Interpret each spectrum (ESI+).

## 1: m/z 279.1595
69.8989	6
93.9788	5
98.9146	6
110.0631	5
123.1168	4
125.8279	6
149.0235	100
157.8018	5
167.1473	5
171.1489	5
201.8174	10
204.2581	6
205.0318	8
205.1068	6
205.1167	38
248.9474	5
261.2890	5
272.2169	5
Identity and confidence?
Likely formula C16H22O4 ([M+H]+, ion C16H23O4+). Likely class: Benzene and substituted derivatives. This scan alone may not settle the call. (p = 0.88). It comes off at 39.9 min.
Peak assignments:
- 123.1168 C9H15+
- 149.0235 C8H5O3+

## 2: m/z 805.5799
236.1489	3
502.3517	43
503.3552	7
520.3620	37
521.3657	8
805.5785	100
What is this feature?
Best ion formula, uncertain: C50H78NO7+. It comes off at 37.2 min.

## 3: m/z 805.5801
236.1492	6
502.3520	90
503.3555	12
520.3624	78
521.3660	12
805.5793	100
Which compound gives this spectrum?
Best ion formula, uncertain: C50H78NO7+. It comes off at 36.7 min.

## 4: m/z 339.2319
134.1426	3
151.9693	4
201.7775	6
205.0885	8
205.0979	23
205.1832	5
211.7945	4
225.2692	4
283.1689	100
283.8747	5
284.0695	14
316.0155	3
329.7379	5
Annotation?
Losses from the precursor: C4H8 to 283.1689. Candidate ion formulas, none certain: C23H31O2+, score 0.10. It comes off at 30.4 min.

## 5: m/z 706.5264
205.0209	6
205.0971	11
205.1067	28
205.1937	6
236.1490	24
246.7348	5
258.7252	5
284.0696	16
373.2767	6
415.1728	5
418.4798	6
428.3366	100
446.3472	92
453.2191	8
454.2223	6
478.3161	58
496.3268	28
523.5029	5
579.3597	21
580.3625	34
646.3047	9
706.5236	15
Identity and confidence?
Candidate ion formulas, none certain: C41H72NO8+, score 0.12. It comes off at 32.1 min.

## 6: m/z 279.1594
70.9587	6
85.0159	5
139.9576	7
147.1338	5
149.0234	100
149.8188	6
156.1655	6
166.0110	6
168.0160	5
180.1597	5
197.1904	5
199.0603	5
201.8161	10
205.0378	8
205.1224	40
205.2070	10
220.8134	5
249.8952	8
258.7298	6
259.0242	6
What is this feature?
Likely formula C16H22O4 ([M+H]+, ion C16H23O4+). This scan alone may not settle the call. (p = 0.92). It comes off at 39.3 min.
Peak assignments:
- 149.0234 C8H5O3+
- 205.1224 C13H17O2+

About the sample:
Species: Chlorella sorokiniana
Acquired on: LTQ Orbitrap
Study design: Chlorella sorokiniana cultures were extracted with different organic solvents to compare the metabolites recovered. The design compares extraction solvents with two replicate extractions each.
Extract: butanol:dichloromethane (1:1)
Material: culture
Dataset: Thesis - Chapter 3: Extraction Solvent
Accession: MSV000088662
